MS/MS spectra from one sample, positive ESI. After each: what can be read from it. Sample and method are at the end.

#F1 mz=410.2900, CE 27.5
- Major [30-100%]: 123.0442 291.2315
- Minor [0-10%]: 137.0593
Best ion formula, uncertain: C23H40NO5+. Confidence 0.90.
Fragment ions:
123.0442 C7H7O2+
137.0593 C8H9O2+
291.2315 C19H31O2+

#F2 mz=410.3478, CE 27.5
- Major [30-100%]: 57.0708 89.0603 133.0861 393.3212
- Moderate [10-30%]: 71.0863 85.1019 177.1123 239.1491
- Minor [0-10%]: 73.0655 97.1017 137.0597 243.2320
Tentatively 2-[2-[2-[2-(2-undecoxyethoxy)ethoxy]ethoxy]ethoxy]ethanol, CCCCCCCCCCCOCCOCCOCCOCCOCCO or a related isomer (C21H44O6, [M+NH4]+). Confidence 0.56.
Chance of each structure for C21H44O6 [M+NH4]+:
2-[2-[2-[2-(2-undecoxyethoxy)ethoxy]ethoxy]ethoxy]ethanol, CCCCCCCCCCCOCCOCCOCCOCCOCCO (56%)
CC(C)CCCCCCCCOCCOCCOCCOCCOCCO (6%)
CCCCCCCC(C)CCOCCOCCOCCOCCOCCO (5%)
CCC(C)CCCCCCCOCCOCCOCCOCCOCCO (5%)
other (28%)
Fragment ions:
57.0708 C4H9+
71.0863 C5H11+
73.0655 C4H9O+
85.1019 C6H13+
97.1017 C7H13+
137.0597 C8H9O2+
239.1491 C10H23O6+
393.3212 C21H45O6+ (NH3 lost)

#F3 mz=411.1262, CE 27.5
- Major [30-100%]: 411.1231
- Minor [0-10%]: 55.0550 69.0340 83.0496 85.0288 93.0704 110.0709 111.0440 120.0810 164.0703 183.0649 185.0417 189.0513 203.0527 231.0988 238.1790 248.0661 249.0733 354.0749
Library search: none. Candidate ion formulas, none certain: C15H19N6O8+ 0.50. The first would be C15H18N6O8 as [M+H]+. If C15H19N6O8+: peaks explained: 249.0733 C9H9N6O3+, 248.0661 C11H10N3O4+, 231.0988 C10H11N6O+, 183.0649 C9H11O4+, 164.0703 C9H10NO2+, 120.0810 C8H10N+, 111.0440 C6H7O2+, 110.0709 C5H8N3+, 93.0704 C7H9+, 85.0288 C4H5O2+, 83.0496 C5H7O+, 69.0340 C4H5O+, 55.0550 C4H7+. Precursor loses C6H10O5 to 249.0733.

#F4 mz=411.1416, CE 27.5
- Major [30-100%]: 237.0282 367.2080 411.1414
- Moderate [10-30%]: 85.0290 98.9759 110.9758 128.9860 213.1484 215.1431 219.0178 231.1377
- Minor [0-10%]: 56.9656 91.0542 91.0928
Best ion formula, uncertain: C21H24NaO7+.

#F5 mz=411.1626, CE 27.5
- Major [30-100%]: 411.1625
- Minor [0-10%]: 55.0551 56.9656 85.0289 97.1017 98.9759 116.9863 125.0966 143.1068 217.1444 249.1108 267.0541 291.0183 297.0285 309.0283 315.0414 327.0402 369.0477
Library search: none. Formula: undetermined. Precursor loses C6H10O5 to 249.1108. Fragments with one fitting formula: 143.1068 C8H15O2+, 125.0966 C8H13O+, 97.1017 C7H13+, 85.0289 C4H5O2+.

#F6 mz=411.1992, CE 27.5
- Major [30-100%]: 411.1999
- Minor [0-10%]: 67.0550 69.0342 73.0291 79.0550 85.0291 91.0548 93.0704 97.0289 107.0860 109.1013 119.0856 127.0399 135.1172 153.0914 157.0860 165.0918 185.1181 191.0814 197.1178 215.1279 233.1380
Best ion formula, uncertain: C19H32NaO8+. This spectrum alone may not be enough to confirm it. Confidence 0.58.
Fragment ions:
67.0550 C5H7+
69.0342 C4H5O+
73.0291 C3H5O2+
79.0550 C6H7+
85.0291 C4H5O2+
91.0548 C7H7+
93.0704 C7H9+
97.0289 C5H5O2+
107.0860 C8H11+
109.1013 C8H13+
119.0856 C9H11+
127.0399 C6H7O3+
135.1172 C10H15+
153.0914 C9H13O2+
157.0860 C8H13O3+
165.0918 C10H13O2+
185.1181 C10H17O3+
197.1178 C11H17O3+
215.1279 C11H19O4+
233.1380 C11H21O5+
411.1999 C19H32NaO8+ (precursor)

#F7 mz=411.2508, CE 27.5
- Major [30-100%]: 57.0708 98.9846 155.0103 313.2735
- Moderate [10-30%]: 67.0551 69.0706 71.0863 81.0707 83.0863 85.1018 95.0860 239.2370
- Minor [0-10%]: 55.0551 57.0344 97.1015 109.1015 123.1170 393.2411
Probably LPA 16:0, C19H39O7P, as [M+H]+. Confidence 0.80.
Fragment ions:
55.0551 C4H7+
57.0344 C3H5O+
57.0708 C4H9+
67.0551 C5H7+
69.0706 C5H9+
71.0863 C5H11+
81.0707 C6H9+
83.0863 C6H11+
85.1018 C6H13+
95.0860 C7H11+
97.1015 C7H13+
98.9846 H4O4P+
109.1015 C8H13+
123.1170 C9H15+
155.0103 C3H8O5P+
239.2370 C16H31O+
313.2735 C19H37O3+ (H3PO4 lost)
393.2411 C19H38O6P+ (H2O lost)

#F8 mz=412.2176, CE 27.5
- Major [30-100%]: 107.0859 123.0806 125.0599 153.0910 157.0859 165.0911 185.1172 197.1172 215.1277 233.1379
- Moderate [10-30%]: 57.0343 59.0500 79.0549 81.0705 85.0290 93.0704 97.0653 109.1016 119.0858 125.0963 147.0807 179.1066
Best ion formula, uncertain: C17H34NO10+. Confidence 0.84.
Fragment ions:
57.0343 C3H5O+
59.0500 C3H7O+
79.0549 C6H7+
81.0705 C6H9+
85.0290 C4H5O2+
93.0704 C7H9+
97.0653 C6H9O+
107.0859 C8H11+
109.1016 C8H13+
119.0858 C9H11+
123.0806 C8H11O+
125.0599 C7H9O2+
125.0963 C8H13O+
147.0807 C10H11O+
153.0910 C9H13O2+
157.0859 C8H13O3+
165.0911 C10H13O2+
179.1066 C11H15O2+
185.1172 C10H17O3+
197.1172 C11H17O3+
215.1277 C11H19O4+
233.1379 C11H21O5+

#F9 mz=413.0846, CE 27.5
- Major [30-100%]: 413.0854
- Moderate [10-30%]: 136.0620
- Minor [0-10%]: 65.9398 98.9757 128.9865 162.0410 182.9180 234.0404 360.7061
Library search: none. Formula: undetermined. Fragments with one fitting formula: 162.0410 C6H4N5O+, 136.0620 C5H6N5+. Commonly read as 136.0620 (protonated adenine), though other structures fit.

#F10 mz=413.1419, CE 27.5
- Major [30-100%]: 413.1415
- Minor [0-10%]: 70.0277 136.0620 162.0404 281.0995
Tentatively N6-Threonylcarbamoyladenosine, CC(O)C(NC(=O)Nc1ncnc2c1ncn2C1OC(CO)C(O)C1O)C(=O)O (C15H20N6O8, [M+H]+). Confidence 0.65.
Chance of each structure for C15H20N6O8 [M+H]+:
N6-Threonylcarbamoyladenosine, CC(O)C(NC(=O)Nc1ncnc2c1ncn2C1OC(CO)C(O)C1O)C(=O)O (65%)
CC(O)C(NC(=O)Nc1ncnc2c1ncn2C1(CO)OCC(O)C1O)C(=O)O (11%)
CC(O)C(NC(=O)Nc1ncnc2c1ncn2C1(O)COC(CO)C1O)C(=O)O (9%)
CC(O)C(N)C(=O)OC(=O)Nc1ncnc2c1ncn2C1OC(CO)C(O)C1O (5%)
other (10%)
Fragment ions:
136.0620 C5H6N5+
281.0995 C10H13N6O4+
413.1415 C15H21N6O8+ (precursor)

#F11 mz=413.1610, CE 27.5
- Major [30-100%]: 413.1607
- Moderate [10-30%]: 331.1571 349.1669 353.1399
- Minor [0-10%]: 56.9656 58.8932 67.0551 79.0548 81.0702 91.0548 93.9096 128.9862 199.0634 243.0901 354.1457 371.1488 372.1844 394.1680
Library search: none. Formula: undetermined. Precursor loses C2H4O2 to 353.1399. Fragments with one fitting formula: 81.0702 C6H9+, 79.0548 C6H7+.

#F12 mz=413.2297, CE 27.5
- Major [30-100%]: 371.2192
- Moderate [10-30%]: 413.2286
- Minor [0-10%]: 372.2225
Best ion formula, uncertain: C23H34NaO5+. Confidence 0.61.
Fragment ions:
371.2192 C21H32NaO4+ (C2H2O lost)
413.2286 C23H34NaO5+ (precursor)

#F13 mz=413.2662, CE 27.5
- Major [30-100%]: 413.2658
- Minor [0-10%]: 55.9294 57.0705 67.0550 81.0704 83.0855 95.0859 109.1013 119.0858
Best ion formula, uncertain: C24H38NaO4+. This spectrum alone may not be enough to confirm it. Confidence 0.66.
Fragment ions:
57.0705 C4H9+
67.0550 C5H7+
81.0704 C6H9+
83.0855 C6H11+
95.0859 C7H11+
109.1013 C8H13+
119.0858 C9H11+
413.2658 C24H38NaO4+ (precursor)

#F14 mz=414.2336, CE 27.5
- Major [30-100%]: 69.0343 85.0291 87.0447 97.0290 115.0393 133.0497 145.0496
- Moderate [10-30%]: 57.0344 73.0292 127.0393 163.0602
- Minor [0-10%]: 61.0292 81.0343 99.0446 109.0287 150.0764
Tentatively hexyl 6-O-pentopyranosylhexopyranoside, CCCCCCOC1OC(COC2OCC(O)C(O)C2O)C(O)C(O)C1O or a related isomer (C17H32O10, [M+NH4]+). Likely class: Fatty Acyls. Confidence 0.53.
Chance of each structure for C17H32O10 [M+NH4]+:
hexyl 6-O-pentopyranosylhexopyranoside, CCCCCCOC1OC(COC2OCC(O)C(O)C2O)C(O)C(O)C1O (42%)
1-Hexanol arabinosylglucoside, CCCCCCOC1OC(COC2OC(CO)C(O)C2O)C(O)C(O)C1O (9%)
other (49%)
Fragment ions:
57.0344 C3H5O+
61.0292 C2H5O2+
69.0343 C4H5O+
73.0292 C3H5O2+
81.0343 C5H5O+
85.0291 C4H5O2+
87.0447 C4H7O2+
97.0290 C5H5O2+
99.0446 C5H7O2+
109.0287 C6H5O2+
115.0393 C5H7O3+
127.0393 C6H7O3+
133.0497 C5H9O4+
145.0496 C6H9O4+
150.0764 C5H12NO4+
163.0602 C6H11O5+

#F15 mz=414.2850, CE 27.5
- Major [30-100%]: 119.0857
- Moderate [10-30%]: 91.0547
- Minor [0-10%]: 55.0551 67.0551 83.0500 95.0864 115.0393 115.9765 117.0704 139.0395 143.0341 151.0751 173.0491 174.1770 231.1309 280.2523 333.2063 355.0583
Best ion formula, uncertain: C22H40NO6+. Confidence 0.82.
Fragment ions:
55.0551 C4H7+
67.0551 C5H7+
83.0500 C5H7O+
91.0547 C7H7+
95.0864 C7H11+
115.0393 C5H7O3+
117.0704 C9H9+
119.0857 C9H11+
139.0395 C7H7O3+
143.0341 C6H7O4+
151.0751 C9H11O2+
333.2063 C20H29O4+ (C2H11NO2 lost)

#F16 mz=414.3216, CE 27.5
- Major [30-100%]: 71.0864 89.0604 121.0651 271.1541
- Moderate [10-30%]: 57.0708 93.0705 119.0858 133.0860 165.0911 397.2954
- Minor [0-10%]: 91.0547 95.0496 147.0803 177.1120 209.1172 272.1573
Likely formula C23H40O5 ([M+NH4]+, ion C23H44NO5+). Confidence 0.96.
Chance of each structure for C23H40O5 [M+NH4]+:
CCCCCCC(C)(C)c1ccc(OCCOCCOCCOCCO)cc1 (30%)
other (70%)
Fragment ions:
57.0708 C4H9+
71.0864 C5H11+
91.0547 C7H7+
93.0705 C7H9+
95.0496 C6H7O+
119.0858 C9H11+
121.0651 C8H9O+
147.0803 C10H11O+
165.0911 C10H13O2+
209.1172 C12H17O3+
271.1541 C14H23O5+
397.2954 C23H41O5+ (NH3 lost)

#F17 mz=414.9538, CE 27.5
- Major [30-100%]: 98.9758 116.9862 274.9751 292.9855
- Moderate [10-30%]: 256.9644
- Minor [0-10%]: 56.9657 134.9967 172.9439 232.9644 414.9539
Reads as inorganic or metal-containing ion. Confidence 0.80.

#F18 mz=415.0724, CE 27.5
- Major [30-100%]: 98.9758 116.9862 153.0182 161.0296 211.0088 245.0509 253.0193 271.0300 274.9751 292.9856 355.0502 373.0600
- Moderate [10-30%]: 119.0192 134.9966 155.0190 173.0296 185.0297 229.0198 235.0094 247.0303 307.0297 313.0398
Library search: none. Formula: undetermined. Precursor loses C6H10O5 to 253.0193, C6H12O6 to 235.0094.

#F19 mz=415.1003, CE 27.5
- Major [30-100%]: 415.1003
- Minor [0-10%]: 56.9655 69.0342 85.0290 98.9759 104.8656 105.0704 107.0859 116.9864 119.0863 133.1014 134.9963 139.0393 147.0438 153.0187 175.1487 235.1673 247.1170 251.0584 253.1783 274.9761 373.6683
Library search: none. Formula: undetermined. Fragments with one fitting formula: 139.0393 C7H7O3+, 133.1014 C10H13+, 107.0859 C8H11+, 105.0704 C8H9+, 85.0290 C4H5O2+.

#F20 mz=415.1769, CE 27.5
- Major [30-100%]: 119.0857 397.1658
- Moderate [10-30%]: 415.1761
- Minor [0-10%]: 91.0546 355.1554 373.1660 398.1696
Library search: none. Candidate ion formulas, none certain: C24H23N4O3+ 0.57. The first would be C24H22N4O3 as [M+H]+. If C24H23N4O3+: fragment formulas: 397.1658 C24H21N4O2+, 373.1660 C22H21N4O2+, 355.1554 C22H19N4O+, 119.0857 C9H11+, 91.0546 C7H7+. Precursor loses H2O to 397.1658.

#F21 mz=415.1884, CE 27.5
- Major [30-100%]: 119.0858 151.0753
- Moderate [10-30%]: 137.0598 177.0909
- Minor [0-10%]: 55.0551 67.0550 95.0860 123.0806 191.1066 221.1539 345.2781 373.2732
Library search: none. Candidate ion formulas, none certain: C20H32O7P+ 0.30. Fragments with one fitting formula: 123.0806 C8H11O+, 119.0858 C9H11+, 95.0860 C7H11+.

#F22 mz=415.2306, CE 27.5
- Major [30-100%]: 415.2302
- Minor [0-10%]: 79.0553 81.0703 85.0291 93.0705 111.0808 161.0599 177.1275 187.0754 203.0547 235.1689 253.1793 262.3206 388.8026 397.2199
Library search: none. Formula: undetermined. Precursor loses H2O to 397.2199. Fragments with one fitting formula: 111.0808 C7H11O+, 93.0705 C7H9+, 81.0703 C6H9+.

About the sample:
Species named by the depositors: Ardisia japonica
Mass spectrometer: Q Exactive
Study: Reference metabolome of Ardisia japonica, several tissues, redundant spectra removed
